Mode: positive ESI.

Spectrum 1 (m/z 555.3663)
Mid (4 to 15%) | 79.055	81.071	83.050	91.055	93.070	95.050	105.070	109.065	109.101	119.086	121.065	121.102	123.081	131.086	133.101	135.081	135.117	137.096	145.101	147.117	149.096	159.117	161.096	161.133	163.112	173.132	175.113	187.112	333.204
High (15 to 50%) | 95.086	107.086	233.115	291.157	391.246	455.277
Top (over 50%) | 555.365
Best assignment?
Likely formula C32H52O6 ([M+Na]+, ion C32H52NaO6+). Observed at 12.8 min.
Fragment ions: 79.055 C6H7+ | 81.071 C6H9+ | 83.050 C5H7O+ | 91.055 C7H7+ | 93.070 C7H9+ | 95.050 C6H7O+ | 95.086 C7H11+ | 105.070 C8H9+ | 107.086 C8H11+ | 109.065 C7H9O+ | 109.101 C8H13+ | 119.086 C9H11+ | 121.065 C8H9O+ | 121.102 C9H13+ | 123.081 C8H11O+ | 131.086 C10H11+ | 133.101 C10H13+ | 135.081 C9H11O+ | 135.117 C10H15+ | 137.096 C9H13O+ | 145.101 C11H13+ | 147.117 C11H15+ | 149.096 C10H13O+ | 159.117 C12H15+ | 161.096 C11H13O+ | 161.133 C12H17+ | 163.112 C11H15O+ | 173.132 C13H17+ | 175.113 C12H15O+ | 187.112 C13H15O+ | 233.115 C12H18NaO3+ | 291.157 C15H24NaO4+ | 333.204 C18H30NaO4+ | 391.246 C21H36NaO5+ | 455.277 C26H40NaO5+ | 555.365 C32H52NaO6+ precursor

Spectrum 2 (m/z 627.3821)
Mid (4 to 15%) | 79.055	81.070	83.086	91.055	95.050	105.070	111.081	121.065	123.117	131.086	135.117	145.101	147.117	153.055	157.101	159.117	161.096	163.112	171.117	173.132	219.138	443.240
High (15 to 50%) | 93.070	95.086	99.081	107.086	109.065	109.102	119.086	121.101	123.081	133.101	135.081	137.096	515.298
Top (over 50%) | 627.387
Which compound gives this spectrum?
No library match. Formula: undetermined. By mass alone: 173.132 C13H17+, 163.112 C11H15O+, 159.117 C12H15+, 157.101 C12H13+, 153.055 C8H9O3+, 147.117 C11H15+, 145.101 C11H13+, 137.096 C9H13O+, 135.117 C10H15+, 135.081 C9H11O+, 133.101 C10H13+, 131.086 C10H11+, 123.117 C9H15+, 123.081 C8H11O+, 121.101 C9H13+, 121.065 C8H9O+, 119.086 C9H11+, 111.081 C7H11O+, 109.102 C8H13+, 109.065 C7H9O+, 107.086 C8H11+, 105.070 C8H9+, 99.081 C6H11O+, 95.086 C7H11+, 95.050 C6H7O+, 93.070 C7H9+, 91.055 C7H7+, 83.086 C6H11+, 81.070 C6H9+, 79.055 C6H7+. Observed at 12.9 min.

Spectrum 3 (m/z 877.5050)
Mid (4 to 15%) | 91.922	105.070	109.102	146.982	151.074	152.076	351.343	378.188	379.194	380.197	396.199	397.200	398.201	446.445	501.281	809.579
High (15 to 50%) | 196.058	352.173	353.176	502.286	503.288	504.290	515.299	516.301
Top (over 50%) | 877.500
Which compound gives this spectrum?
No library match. Formula: undetermined. By mass alone: 109.102 C8H13+, 105.070 C8H9+. Observed at 12.9 min.

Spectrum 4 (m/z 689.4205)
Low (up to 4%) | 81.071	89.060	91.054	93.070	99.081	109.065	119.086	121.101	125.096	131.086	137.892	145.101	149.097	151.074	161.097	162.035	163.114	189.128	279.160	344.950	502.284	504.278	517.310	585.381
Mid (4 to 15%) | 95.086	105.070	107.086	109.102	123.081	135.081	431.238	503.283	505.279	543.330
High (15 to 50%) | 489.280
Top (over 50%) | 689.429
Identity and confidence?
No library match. Formula: undetermined. By mass alone: 149.097 C10H13O+, 145.101 C11H13+, 135.081 C9H11O+, 131.086 C10H11+, 123.081 C8H11O+, 121.101 C9H13+, 119.086 C9H11+, 109.102 C8H13+, 107.086 C8H11+, 105.070 C8H9+, 99.081 C6H11O+, 95.086 C7H11+, 93.070 C7H9+, 91.054 C7H7+. Observed at 12.9 min.

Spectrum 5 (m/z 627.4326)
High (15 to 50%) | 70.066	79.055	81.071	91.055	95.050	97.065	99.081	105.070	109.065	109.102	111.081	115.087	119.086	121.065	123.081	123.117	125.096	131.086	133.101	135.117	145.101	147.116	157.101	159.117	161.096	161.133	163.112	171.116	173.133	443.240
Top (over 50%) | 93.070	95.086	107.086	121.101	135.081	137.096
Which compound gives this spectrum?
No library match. Ranked ion formulas (unconfirmed): C32H59N4O8+ (95% of fragment height). By mass alone: 173.133 C13H17+, 163.112 C11H15O+, 161.133 C12H17+, 159.117 C12H15+, 157.101 C12H13+, 145.101 C11H13+, 137.096 C9H13O+, 135.117 C10H15+, 135.081 C9H11O+, 133.101 C10H13+, 131.086 C10H11+, 125.096 C8H13O+, 123.117 C9H15+, 123.081 C8H11O+, 121.101 C9H13+, 121.065 C8H9O+, 119.086 C9H11+, 115.087 C5H11N2O+, 111.081 C7H11O+, 109.102 C8H13+, 109.065 C7H9O+, 107.086 C8H11+, 105.070 C8H9+, 99.081 C6H11O+, 97.065 C6H9O+, 95.086 C7H11+, 95.050 C6H7O+, 93.070 C7H9+, 91.055 C7H7+. Observed at 12.9 min.

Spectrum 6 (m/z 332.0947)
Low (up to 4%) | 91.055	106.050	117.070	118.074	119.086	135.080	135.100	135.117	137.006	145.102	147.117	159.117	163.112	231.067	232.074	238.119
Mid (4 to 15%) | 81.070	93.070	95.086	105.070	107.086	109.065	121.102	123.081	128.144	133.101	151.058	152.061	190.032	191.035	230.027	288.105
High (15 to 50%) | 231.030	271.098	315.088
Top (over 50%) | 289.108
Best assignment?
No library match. Formula: undetermined. By mass alone: 128.144 C8H18N+, 123.081 C8H11O+, 121.102 C9H13+, 109.065 C7H9O+, 107.086 C8H11+, 105.070 C8H9+, 95.086 C7H11+, 93.070 C7H9+, 81.070 C6H9+. Observed at 13.1 min.

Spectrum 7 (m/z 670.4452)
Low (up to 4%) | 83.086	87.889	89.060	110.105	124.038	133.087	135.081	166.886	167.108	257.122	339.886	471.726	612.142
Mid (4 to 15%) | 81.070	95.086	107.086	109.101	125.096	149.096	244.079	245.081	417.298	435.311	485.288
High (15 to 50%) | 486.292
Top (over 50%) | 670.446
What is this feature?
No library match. Formula: undetermined. By mass alone: 149.096 C10H13O+, 135.081 C9H11O+, 125.096 C8H13O+, 109.101 C8H13+, 107.086 C8H11+, 95.086 C7H11+, 89.060 C4H9O2+, 81.070 C6H9+. Observed at 13.5 min.

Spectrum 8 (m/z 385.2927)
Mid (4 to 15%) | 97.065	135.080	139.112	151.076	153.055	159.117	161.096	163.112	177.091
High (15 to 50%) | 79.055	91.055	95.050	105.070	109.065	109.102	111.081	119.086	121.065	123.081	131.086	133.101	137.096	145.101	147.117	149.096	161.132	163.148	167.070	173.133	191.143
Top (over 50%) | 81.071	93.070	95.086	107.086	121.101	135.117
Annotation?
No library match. Formula: undetermined. By mass alone: 173.133 C13H17+, 163.148 C12H19+, 163.112 C11H15O+, 161.132 C12H17+, 161.096 C11H13O+, 159.117 C12H15+, 153.055 C8H9O3+, 151.076 C9H11O2+, 149.096 C10H13O+, 147.117 C11H15+, 145.101 C11H13+, 139.112 C9H15O+, 137.096 C9H13O+, 135.117 C10H15+, 135.080 C9H11O+, 133.101 C10H13+, 131.086 C10H11+, 123.081 C8H11O+, 121.101 C9H13+, 121.065 C8H9O+, 119.086 C9H11+, 111.081 C7H11O+, 109.102 C8H13+, 109.065 C7H9O+, 107.086 C8H11+, 105.070 C8H9+, 97.065 C6H9O+, 95.086 C7H11+, 93.070 C7H9+, 91.055 C7H7+. Observed at 13.5 min.

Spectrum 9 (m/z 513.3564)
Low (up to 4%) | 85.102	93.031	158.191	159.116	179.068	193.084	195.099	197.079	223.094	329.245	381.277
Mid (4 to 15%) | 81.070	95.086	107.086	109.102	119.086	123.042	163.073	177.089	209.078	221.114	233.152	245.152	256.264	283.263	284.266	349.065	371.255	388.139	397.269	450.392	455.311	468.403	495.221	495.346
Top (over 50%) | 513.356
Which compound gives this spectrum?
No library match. Formula: undetermined. Neutral losses: H2O to 495.346. By mass alone: 158.191 C10H24N+, 119.086 C9H11+, 109.102 C8H13+, 107.086 C8H11+, 95.086 C7H11+, 81.070 C6H9+. Observed at 13.9 min.

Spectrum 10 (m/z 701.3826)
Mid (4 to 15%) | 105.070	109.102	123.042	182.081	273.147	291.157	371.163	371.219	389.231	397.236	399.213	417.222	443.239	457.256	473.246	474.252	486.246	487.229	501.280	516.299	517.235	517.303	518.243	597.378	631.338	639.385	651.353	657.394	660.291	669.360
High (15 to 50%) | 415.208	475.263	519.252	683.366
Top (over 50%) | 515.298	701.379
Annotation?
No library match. Formula: undetermined. Neutral losses: CO2 to 657.394. By mass alone: 105.070 C8H9+. Observed at 14.1 min.

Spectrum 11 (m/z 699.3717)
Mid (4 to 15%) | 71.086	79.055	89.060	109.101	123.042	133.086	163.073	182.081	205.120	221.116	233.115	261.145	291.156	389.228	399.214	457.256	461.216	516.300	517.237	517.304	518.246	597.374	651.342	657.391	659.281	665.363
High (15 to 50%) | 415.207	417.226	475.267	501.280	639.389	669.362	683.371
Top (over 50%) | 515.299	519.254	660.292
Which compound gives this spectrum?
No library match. Formula: undetermined. Neutral losses: CH2O to 669.362. By mass alone: 133.086 C6H13O3+, 89.060 C4H9O2+. Observed at 14.2 min.

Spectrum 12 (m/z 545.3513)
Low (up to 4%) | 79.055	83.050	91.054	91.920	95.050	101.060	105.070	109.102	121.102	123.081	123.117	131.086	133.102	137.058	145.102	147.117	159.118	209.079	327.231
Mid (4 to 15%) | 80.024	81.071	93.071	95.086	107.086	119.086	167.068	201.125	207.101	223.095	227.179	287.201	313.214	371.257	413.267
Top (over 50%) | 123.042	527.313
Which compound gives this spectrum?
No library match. Formula: undetermined. By mass alone: 107.086 C8H11+, 93.071 C7H9+. Observed at 14.2 min.

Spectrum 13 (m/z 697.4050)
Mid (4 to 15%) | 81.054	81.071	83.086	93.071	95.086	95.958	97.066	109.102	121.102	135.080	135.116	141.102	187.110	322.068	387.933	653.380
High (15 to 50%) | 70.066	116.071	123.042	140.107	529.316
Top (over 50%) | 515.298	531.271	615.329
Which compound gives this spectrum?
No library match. Formula: undetermined. By mass alone: 141.102 C7H13N2O+, 140.107 C8H14NO+, 135.080 C9H11O+, 116.071 C5H10NO2+, 109.102 C8H13+. Observed at 14.2 min.

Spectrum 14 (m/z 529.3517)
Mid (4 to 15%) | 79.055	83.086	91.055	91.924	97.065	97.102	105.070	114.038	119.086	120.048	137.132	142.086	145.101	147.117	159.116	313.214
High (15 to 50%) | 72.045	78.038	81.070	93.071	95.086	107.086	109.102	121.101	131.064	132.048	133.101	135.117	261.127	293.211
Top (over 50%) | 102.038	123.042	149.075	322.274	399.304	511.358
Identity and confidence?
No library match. Formula: undetermined. By mass alone: 147.117 C11H15+, 145.101 C11H13+, 137.132 C10H17+, 135.117 C10H15+, 133.101 C10H13+, 121.101 C9H13+, 119.086 C9H11+, 109.102 C8H13+, 107.086 C8H11+, 105.070 C8H9+, 97.102 C7H13+, 97.065 C6H9O+, 95.086 C7H11+, 91.055 C7H7+, 81.070 C6H9+. Observed at 14.2 min.

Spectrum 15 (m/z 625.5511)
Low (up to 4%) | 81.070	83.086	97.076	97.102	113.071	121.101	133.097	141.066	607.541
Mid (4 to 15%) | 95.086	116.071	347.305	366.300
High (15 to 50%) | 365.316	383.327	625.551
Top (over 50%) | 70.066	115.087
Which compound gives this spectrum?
Likely formula C37H72N2O5 ([M+H]+, ion C37H73N2O5+). Likely class: Carboxylic acids and derivatives. Observed at 14.3 min.
Structure candidates for C37H72N2O5 [M+H]+, most likely first: Ornithine-containing lipid, CC(C)CCCCCCCCCCCC(=O)OC(CCCCCCCCCCCC(C)C)CC(=O)NC(CCCN)C(=O)O (15%) | CCCCCCCCCCCCCCC(CC(=O)NC(CCCN)C(=O)O)OC(=O)CCCCCCCCCCCC(C)C (in silico) (6%) | CCCCCCCCCCCCCCC(=O)OC(CCCCCCCCCCCCCC)CC(=O)NC(CCCN)C(=O)O (in silico) (3%) | not listed (76%)
Fragment ions: 70.066 C4H8N+ | 95.086 C7H11+ | 115.087 C5H11N2O+ | 116.071 C5H10NO2+ | 365.316 C22H41N2O2+ | 366.300 C22H40NO3+ | 383.327 C22H43N2O3+ | 625.551 C37H73N2O5+ precursor

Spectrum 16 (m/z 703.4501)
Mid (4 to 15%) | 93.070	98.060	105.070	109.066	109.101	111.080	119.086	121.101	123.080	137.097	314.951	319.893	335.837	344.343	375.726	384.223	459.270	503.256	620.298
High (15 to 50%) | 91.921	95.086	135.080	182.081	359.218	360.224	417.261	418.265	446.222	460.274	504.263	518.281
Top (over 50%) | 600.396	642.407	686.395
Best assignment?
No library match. Formula: undetermined. By mass alone: 137.097 C9H13O+, 135.080 C9H11O+, 123.080 C8H11O+, 121.101 C9H13+, 119.086 C9H11+, 111.080 C7H11O+, 109.101 C8H13+, 105.070 C8H9+, 98.060 C5H8NO+, 95.086 C7H11+, 93.070 C7H9+. Observed at 14.3 min.

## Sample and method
Sample origin: Streptomyces scabies
Instrument: Q Exactive
Medium: YMS
Genotype: wild type
Extract: methanol
Title: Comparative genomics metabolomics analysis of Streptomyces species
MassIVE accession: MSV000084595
